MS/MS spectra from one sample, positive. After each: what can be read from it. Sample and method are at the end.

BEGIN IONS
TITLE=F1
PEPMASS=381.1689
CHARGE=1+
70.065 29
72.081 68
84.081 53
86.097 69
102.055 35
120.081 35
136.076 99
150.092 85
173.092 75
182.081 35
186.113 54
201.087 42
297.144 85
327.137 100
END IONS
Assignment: Neutral losses: 3 H2O to 327.137. Fragments with one fitting formula: 102.055 C4H8NO2+, 86.097 C5H12N+, 84.081 C5H10N+, 72.081 C4H10N+, 70.065 C4H8N+. Formula candidates: C15H29N2O7S+ (score 0.18, explains 96%). Retention 0.7 min.

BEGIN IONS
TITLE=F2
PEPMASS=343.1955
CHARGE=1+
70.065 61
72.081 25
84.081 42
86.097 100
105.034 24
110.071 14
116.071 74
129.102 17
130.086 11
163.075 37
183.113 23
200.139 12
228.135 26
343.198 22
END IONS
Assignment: Tentatively Leu-Asn-Pro, CC(C)CC(N)C(=O)NC(CC(N)=O)C(=O)N1CCCC1C(=O)O or a related isomer (C15H26N4O5, [M+H]+). Retention 0.7 min.
Peak assignments: 70.065 = C4H8N+; 72.081 = C4H10N+; 84.081 = C5H10N+; 86.097 = C5H12N+; 105.034 = C7H5O+; 110.071 = C5H8N3+; 116.071 = C5H10NO2+; 130.086 = C6H12NO2+; 163.075 = C10H11O2+; 183.113 = C9H15N2O2+; 200.139 = C9H18N3O2+; 228.135 = C10H18N3O3+; 343.198 = C15H27N4O5+ (precursor)
Candidates for C15H26N4O5 [M+H]+, with the chance of each: 12% Leu-Asn-Pro, CC(C)CC(N)C(=O)NC(CC(N)=O)C(=O)N1CCCC1C(=O)O; 6% Ile-Asn-Pro, CCC(C)C(N)C(=O)NC(CC(N)=O)C(=O)N1CCCC1C(=O)O; 82% other

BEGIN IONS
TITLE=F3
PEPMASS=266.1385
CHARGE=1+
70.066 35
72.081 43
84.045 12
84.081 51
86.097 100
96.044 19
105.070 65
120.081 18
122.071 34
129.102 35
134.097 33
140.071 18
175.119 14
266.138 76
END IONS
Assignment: Ion formula probably C14H20NO4+. This ion alone may not settle the call. Retention 0.7 min.
Peak assignments: 70.066 = C4H8N+; 72.081 = C4H10N+; 84.045 = C4H6NO+; 84.081 = C5H10N+; 86.097 = C5H12N+; 96.044 = C5H6NO+; 105.070 = C8H9+; 134.097 = C9H12N+; 140.071 = C7H10NO2+; 266.138 = C14H20NO4+ (precursor)

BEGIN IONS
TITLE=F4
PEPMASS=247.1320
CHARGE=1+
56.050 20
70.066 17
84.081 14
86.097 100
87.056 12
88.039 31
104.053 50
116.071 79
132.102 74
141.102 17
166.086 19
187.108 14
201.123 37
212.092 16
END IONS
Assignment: Fragments with one fitting formula: 87.056 C3H7N2O+, 86.097 C5H12N+, 84.081 C5H10N+, 70.066 C4H8N+, 56.050 C3H6N+. Retention 0.7 min.

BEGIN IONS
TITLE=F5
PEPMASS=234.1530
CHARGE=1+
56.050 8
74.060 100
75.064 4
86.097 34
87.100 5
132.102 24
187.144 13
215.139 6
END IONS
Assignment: Tentatively Ile-Thr, CCC(C)C(N)C(=O)NC(C(=O)O)C(C)O or a related isomer (C10H20N2O4, [M+H]+). What was isolated is the M+1 isotope of that ion. Retention 0.7 min.

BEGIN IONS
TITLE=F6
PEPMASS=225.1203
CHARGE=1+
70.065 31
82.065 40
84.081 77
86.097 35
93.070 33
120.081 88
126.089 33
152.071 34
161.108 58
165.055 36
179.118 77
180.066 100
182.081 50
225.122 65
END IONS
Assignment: C9H18N2NaO3+; most likely C9H18N2O3 as [M+Na]+. No structure assigned. This ion alone may not settle the call. Retention 0.7 min.
Peak assignments: 70.065 = C4H8N+; 82.065 = C5H8N+; 84.081 = C5H10N+; 86.097 = C5H12N+; 93.070 = C7H9+; 126.089 = C5H13NNaO+; 152.071 = C8H10NO2+; 225.122 = C9H18N2NaO3+ (precursor)

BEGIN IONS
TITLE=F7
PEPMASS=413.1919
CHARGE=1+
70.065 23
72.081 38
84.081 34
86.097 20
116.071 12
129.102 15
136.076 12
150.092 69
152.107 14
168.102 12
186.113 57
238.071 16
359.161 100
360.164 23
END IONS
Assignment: Neutral losses: 3 H2O to 359.161. Fragments with one fitting formula: 116.071 C5H10NO2+, 86.097 C5H12N+, 84.081 C5H10N+, 72.081 C4H10N+, 70.065 C4H8N+. Formula candidates: C19H29N2O8+ (score 0.45, explains 97%). Retention 0.7 min.

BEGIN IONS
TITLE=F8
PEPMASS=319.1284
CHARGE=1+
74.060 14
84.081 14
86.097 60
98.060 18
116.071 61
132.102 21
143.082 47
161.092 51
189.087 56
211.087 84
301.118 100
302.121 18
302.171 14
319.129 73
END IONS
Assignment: Likely metal adduct ion. Retention 0.7 min.

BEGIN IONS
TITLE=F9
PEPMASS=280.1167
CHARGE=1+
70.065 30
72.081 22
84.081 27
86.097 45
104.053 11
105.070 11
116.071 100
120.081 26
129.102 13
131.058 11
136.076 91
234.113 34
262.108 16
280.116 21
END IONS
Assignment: Composition C14H18NO5+; not identified further. This scan alone may not settle the call. Retention 0.8 min.
Peak assignments: 70.065 = C4H8N+; 72.081 = C4H10N+; 84.081 = C5H10N+; 86.097 = C5H12N+; 105.070 = C8H9+; 116.071 = C5H10NO2+; 136.076 = C8H10NO+; 234.113 = C13H16NO3+; 262.108 = C14H16NO4+; 280.116 = C14H18NO5+ (precursor)

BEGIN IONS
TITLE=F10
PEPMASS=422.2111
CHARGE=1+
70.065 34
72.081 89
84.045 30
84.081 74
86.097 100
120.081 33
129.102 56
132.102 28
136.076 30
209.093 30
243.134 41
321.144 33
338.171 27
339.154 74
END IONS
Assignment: Ion formula probably C17H32N3O9+. This spectrum alone may not be enough to confirm it. Retention 0.8 min.
Peak assignments: 70.065 = C4H8N+; 72.081 = C4H10N+; 84.045 = C4H6NO+; 84.081 = C5H10N+; 86.097 = C5H12N+; 132.102 = C6H14NO2+; 136.076 = C8H10NO+; 209.093 = C10H13N2O3+; 243.134 = C11H19N2O4+; 321.144 = C16H21N2O5+; 338.171 = C16H24N3O5+; 339.154 = C16H23N2O6+

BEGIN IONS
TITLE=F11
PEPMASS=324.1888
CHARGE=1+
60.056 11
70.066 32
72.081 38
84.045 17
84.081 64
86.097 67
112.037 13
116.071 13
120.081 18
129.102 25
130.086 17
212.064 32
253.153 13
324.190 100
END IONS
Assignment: Ion formula probably C14H27N3NaO4+. Retention 0.8 min.
Peak assignments: 70.066 = C4H8N+; 72.081 = C4H10N+; 84.045 = C4H6NO+; 84.081 = C5H10N+; 86.097 = C5H12N+; 112.037 = C3H7NNaO2+; 116.071 = C5H10NO2+; 130.086 = C6H12NO2+; 212.064 = C6H11N3NaO4+; 253.153 = C11H22N2NaO3+; 324.190 = C14H27N3NaO4+ (precursor)

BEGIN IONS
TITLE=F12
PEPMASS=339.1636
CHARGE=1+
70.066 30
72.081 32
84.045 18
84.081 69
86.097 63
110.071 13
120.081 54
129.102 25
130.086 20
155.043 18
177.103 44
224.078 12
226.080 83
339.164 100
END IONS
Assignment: C13H24N4NaO5+; most likely C13H24N4O5 as [M+Na]+. No structure assigned. This scan alone may not settle the call. Retention 0.8 min.
Peak assignments: 70.066 = C4H8N+; 72.081 = C4H10N+; 84.045 = C4H6NO+; 84.081 = C5H10N+; 86.097 = C5H12N+; 110.071 = C5H8N3+; 130.086 = C6H12NO2+; 155.043 = C4H8N2NaO3+; 177.103 = C10H13N2O+; 226.080 = C7H13N3NaO4+; 339.164 = C13H24N4NaO5+ (precursor)

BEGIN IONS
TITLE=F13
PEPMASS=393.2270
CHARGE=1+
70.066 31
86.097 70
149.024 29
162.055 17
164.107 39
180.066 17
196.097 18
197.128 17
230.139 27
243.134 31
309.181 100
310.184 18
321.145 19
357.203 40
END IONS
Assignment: Fragments with one fitting formula: 86.097 C5H12N+, 70.066 C4H8N+. Retention 0.8 min.

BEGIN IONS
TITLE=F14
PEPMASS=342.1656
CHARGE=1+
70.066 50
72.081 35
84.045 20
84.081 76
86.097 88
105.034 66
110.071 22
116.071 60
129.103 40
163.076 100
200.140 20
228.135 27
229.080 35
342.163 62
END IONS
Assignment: Ion formula probably C13H25N3NaO6+. This ion alone may not settle the call. Retention 0.8 min.
Peak assignments: 70.066 = C4H8N+; 72.081 = C4H10N+; 84.045 = C4H6NO+; 84.081 = C5H10N+; 86.097 = C5H12N+; 105.034 = C7H5O+; 110.071 = C5H8N3+; 116.071 = C5H10NO2+; 163.076 = C10H11O2+; 228.135 = C10H18N3O3+; 229.080 = C7H14N2NaO5+; 342.163 = C13H25N3NaO6+ (precursor)

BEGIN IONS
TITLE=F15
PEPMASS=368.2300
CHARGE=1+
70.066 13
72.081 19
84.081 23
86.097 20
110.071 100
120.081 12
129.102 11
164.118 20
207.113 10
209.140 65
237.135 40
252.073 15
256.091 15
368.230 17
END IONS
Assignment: C17H30N5O4+; most likely C17H29N5O4 as [M+H]+. No structure assigned. Retention 0.8 min.
Peak assignments: 70.066 = C4H8N+; 72.081 = C4H10N+; 84.081 = C5H10N+; 86.097 = C5H12N+; 110.071 = C5H8N3+; 164.118 = C9H14N3+; 207.113 = C11H15N2O2+; 209.140 = C10H17N4O+; 237.135 = C11H17N4O2+; 368.230 = C17H30N5O4+ (precursor)
Candidates for C17H29N5O4 [M+H]+, with the chance of each: 17% CCC(C)C(NC(=O)C(NC(=O)C(N)Cc1cnc[nH]1)C(C)C)C(=O)O; 6% CC(C)CC(NC(=O)C(NC(=O)C(N)Cc1cnc[nH]1)C(C)C)C(=O)O; 77% other

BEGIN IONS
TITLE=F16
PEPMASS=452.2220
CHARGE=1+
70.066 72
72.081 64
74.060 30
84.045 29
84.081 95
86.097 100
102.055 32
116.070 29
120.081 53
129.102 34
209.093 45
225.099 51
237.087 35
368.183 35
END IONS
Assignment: Fragments with one fitting formula: 116.070 C5H10NO2+, 102.055 C4H8NO2+, 86.097 C5H12N+, 84.081 C5H10N+, 84.045 C4H6NO+, 74.060 C3H8NO+, 72.081 C4H10N+, 70.066 C4H8N+. Retention 0.8 min.

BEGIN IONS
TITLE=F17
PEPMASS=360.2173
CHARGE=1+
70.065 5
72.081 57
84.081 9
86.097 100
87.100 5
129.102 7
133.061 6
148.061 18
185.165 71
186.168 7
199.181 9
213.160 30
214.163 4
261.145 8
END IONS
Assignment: Fragments with one fitting formula: 86.097 C5H12N+, 84.081 C5H10N+, 72.081 C4H10N+, 70.065 C4H8N+. Retention 0.8 min.

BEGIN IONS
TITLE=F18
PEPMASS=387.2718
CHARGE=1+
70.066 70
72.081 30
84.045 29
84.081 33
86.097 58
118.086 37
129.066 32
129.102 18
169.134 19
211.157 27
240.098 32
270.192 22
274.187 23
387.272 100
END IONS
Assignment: Tentatively isoleucylvalylarginine, CCC(C)C(N)C(=O)NC(C(=O)NC(CCCN=C(N)N)C(=O)O)C(C)C or a related isomer (C17H34N6O4, [M+H]+). Retention 0.8 min.
Peak assignments: 70.066 = C4H8N+; 72.081 = C4H10N+; 84.045 = C4H6NO+; 84.081 = C5H10N+; 86.097 = C5H12N+; 118.086 = C5H12NO2+; 129.066 = C5H9N2O2+; 169.134 = C9H17N2O+; 270.192 = C12H24N5O2+; 274.187 = C11H24N5O3+; 387.272 = C17H35N6O4+ (precursor)

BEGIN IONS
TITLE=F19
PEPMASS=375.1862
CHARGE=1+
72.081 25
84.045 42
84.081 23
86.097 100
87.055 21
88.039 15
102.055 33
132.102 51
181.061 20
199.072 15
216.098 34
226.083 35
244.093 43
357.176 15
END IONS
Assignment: Tentatively Asn-Glu-Ile, CCC(C)C(NC(=O)C(CCC(=O)O)NC(=O)C(N)CC(N)=O)C(=O)O or a related isomer (C15H26N4O7, [M+H]+). Class: Polypeptides. Retention 0.8 min.
Peak assignments: 72.081 = C4H10N+; 84.045 = C4H6NO+; 84.081 = C5H10N+; 86.097 = C5H12N+; 87.055 = C3H7N2O+; 88.039 = C3H6NO2+; 102.055 = C4H8NO2+; 132.102 = C6H14NO2+; 181.061 = C8H9N2O3+; 199.072 = C8H11N2O4+; 216.098 = C8H14N3O4+; 226.083 = C9H12N3O4+; 244.093 = C9H14N3O5+; 357.176 = C15H25N4O6+
Candidates for C15H26N4O7 [M+H]+, with the chance of each: 34% Asn-Glu-Ile, CCC(C)C(NC(=O)C(CCC(=O)O)NC(=O)C(N)CC(N)=O)C(=O)O; 3% Asn-Glu-Leu, CC(C)CC(NC(=O)C(CCC(=O)O)NC(=O)C(N)CC(N)=O)C(=O)O; 63% other

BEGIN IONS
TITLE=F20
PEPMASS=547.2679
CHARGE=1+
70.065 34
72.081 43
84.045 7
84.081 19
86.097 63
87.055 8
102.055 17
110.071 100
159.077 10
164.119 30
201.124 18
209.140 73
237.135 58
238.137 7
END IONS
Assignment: Fragments with one fitting formula: 102.055 C4H8NO2+, 87.055 C3H7N2O+, 86.097 C5H12N+, 84.081 C5H10N+, 84.045 C4H6NO+, 72.081 C4H10N+, 70.065 C4H8N+. Retention 0.8 min.

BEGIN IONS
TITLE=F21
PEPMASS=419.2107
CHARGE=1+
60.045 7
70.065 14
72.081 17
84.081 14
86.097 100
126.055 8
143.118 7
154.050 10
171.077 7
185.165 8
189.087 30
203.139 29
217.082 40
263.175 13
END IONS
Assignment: Ion formula probably C17H31N4O8+. This scan alone may not settle the call. Retention 0.8 min.
Peak assignments: 60.045 = C2H6NO+; 70.065 = C4H8N+; 72.081 = C4H10N+; 84.081 = C5H10N+; 86.097 = C5H12N+; 126.055 = C6H8NO2+; 143.118 = C7H15N2O+; 154.050 = C7H8NO3+; 171.077 = C7H11N2O3+; 185.165 = C10H21N2O+; 189.087 = C7H13N2O4+; 203.139 = C9H19N2O3+; 217.082 = C8H13N2O5+; 263.175 = C15H23N2O2+

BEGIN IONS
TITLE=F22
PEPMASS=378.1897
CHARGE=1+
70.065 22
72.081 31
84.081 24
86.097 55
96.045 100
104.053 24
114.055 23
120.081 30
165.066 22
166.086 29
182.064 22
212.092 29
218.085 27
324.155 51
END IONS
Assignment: Fragments with one fitting formula: 114.055 C5H8NO2+, 86.097 C5H12N+, 84.081 C5H10N+, 72.081 C4H10N+, 70.065 C4H8N+. Retention 0.9 min.

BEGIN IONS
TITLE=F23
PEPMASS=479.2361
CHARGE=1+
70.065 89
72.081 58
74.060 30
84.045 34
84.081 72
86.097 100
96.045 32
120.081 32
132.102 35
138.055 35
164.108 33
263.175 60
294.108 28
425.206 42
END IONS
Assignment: Neutral losses: 3 H2O to 425.206. Fragments with one fitting formula: 86.097 C5H12N+, 84.081 C5H10N+, 84.045 C4H6NO+, 74.060 C3H8NO+, 72.081 C4H10N+, 70.065 C4H8N+. Retention 0.9 min.

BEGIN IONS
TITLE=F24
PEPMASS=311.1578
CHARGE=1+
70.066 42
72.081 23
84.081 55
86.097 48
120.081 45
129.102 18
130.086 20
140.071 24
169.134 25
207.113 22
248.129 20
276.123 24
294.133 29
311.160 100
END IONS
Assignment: C15H23N2O5+; most likely C15H22N2O5 as [M+H]+. No structure assigned. Retention 0.9 min.
Peak assignments: 70.066 = C4H8N+; 72.081 = C4H10N+; 84.081 = C5H10N+; 86.097 = C5H12N+; 130.086 = C6H12NO2+; 140.071 = C7H10NO2+; 169.134 = C9H17N2O+; 207.113 = C11H15N2O2+; 248.129 = C14H18NO3+; 276.123 = C15H18NO4+; 294.133 = C15H20NO5+; 311.160 = C15H23N2O5+ (precursor)

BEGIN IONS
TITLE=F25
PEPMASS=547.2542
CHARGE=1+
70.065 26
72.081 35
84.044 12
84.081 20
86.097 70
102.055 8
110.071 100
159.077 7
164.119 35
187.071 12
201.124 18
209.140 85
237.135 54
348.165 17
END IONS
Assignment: C25H35N6O8+; most likely C25H34N6O8 as [M+H]+. No structure assigned. This scan alone may not settle the call. Retention 0.9 min.
Peak assignments: 70.065 = C4H8N+; 72.081 = C4H10N+; 84.044 = C4H6NO+; 84.081 = C5H10N+; 86.097 = C5H12N+; 102.055 = C4H8NO2+; 110.071 = C5H8N3+; 159.077 = C6H11N2O3+; 164.119 = C9H14N3+; 201.124 = C9H17N2O3+
Candidates for C25H34N6O8 [M+H]+, with the chance of each: 11% CC(C)C(NC(=O)C(N)Cc1cnc[nH]1)C(=O)NC(CCC(=O)O)C(=O)NC(Cc1ccc(O)cc1)C(=O)O (in silico); 89% other

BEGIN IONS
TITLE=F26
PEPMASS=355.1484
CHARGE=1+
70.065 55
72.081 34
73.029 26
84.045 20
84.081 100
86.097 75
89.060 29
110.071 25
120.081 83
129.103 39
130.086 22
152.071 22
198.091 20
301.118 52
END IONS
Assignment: Neutral losses: 3 H2O to 301.118, C8H13NO5 to 152.071. Fragments with one fitting formula: 89.060 C4H9O2+, 86.097 C5H12N+, 84.081 C5H10N+, 84.045 C4H6NO+, 73.029 C3H5O2+, 72.081 C4H10N+, 70.065 C4H8N+. Formula candidates: C16H23N2O7+ (score 0.41, explains 100%). Retention 0.9 min.

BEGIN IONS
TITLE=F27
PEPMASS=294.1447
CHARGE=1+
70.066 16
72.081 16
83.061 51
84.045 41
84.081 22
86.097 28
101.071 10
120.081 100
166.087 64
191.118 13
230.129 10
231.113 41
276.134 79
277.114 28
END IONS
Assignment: Tentatively Gln-Phe, NC(=O)CCC(N)C(=O)NC(Cc1ccccc1)C(=O)O or a related isomer (C14H19N3O4, [M+H]+). Retention 0.9 min.
Peak assignments: 70.066 = C4H8N+; 72.081 = C4H10N+; 83.061 = C4H7N2+; 84.045 = C4H6NO+; 84.081 = C5H10N+; 86.097 = C5H12N+; 101.071 = C4H9N2O+; 166.087 = C9H12NO2+; 191.118 = C11H15N2O+; 230.129 = C13H16N3O+; 231.113 = C13H15N2O2+; 276.134 = C14H18N3O3+
Candidates for C14H19N3O4 [M+H]+, with the chance of each: 67% Gln-Phe, NC(=O)CCC(N)C(=O)NC(Cc1ccccc1)C(=O)O; 33% other

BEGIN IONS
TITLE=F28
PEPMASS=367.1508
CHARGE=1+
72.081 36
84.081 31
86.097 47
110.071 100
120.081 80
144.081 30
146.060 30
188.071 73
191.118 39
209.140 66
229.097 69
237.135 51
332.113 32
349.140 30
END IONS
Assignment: C17H23N2O7+; most likely C17H22N2O7 as [M+H]+. No structure assigned. This scan alone may not settle the call. Retention 0.9 min.
Peak assignments: 72.081 = C4H10N+; 84.081 = C5H10N+; 86.097 = C5H12N+; 144.081 = C10H10N+; 146.060 = C9H8NO+; 188.071 = C11H10NO2+; 191.118 = C11H15N2O+; 229.097 = C13H13N2O2+; 332.113 = C17H18NO6+; 349.140 = C17H21N2O6+
Candidates for C17H22N2O7 [M+H]+, with the chance of each: 7% 1-beta-D-Glucopyranosyl-L-tryptophan, NC(Cc1cn(C2OC(CO)C(O)C(O)C2O)c2ccccc12)C(=O)O; 5% Tryptophan 2-C-mannoside, NC(Cc1c(C2OC(CO)C(O)C(O)C2O)[nH]c2ccccc12)C(=O)O; 88% other

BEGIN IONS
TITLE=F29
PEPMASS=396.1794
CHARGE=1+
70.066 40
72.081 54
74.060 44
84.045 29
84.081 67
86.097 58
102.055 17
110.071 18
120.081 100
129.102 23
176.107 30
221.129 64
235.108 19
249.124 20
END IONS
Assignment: Fragments with one fitting formula: 102.055 C4H8NO2+, 86.097 C5H12N+, 84.081 C5H10N+, 84.045 C4H6NO+, 74.060 C3H8NO+, 72.081 C4H10N+, 70.066 C4H8N+. Retention 0.9 min.

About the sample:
Species: Mus musculus
Mass spectrometer: QExactive
Preparation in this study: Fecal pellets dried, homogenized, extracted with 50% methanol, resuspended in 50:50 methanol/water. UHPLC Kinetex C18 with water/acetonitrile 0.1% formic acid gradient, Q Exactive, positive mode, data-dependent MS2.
Material: feces
Time: 1 week
Strain: DBA/2J
Study: Mouse Paroxetine administration
